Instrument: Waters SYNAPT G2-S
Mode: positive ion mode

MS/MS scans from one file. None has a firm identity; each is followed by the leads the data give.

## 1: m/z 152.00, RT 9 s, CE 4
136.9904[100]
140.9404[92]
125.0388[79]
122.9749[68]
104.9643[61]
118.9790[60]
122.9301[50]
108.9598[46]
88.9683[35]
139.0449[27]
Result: Reads as inorganic or metal-containing ion.

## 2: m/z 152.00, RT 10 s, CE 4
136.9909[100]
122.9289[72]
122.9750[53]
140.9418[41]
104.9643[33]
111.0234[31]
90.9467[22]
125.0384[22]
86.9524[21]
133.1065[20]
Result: Reads as inorganic or metal-containing ion. A better scan would help confirm this.

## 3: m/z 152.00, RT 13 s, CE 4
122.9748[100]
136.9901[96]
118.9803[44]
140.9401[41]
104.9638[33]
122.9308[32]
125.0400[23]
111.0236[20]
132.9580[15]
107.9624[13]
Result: Reads as inorganic or metal-containing ion.
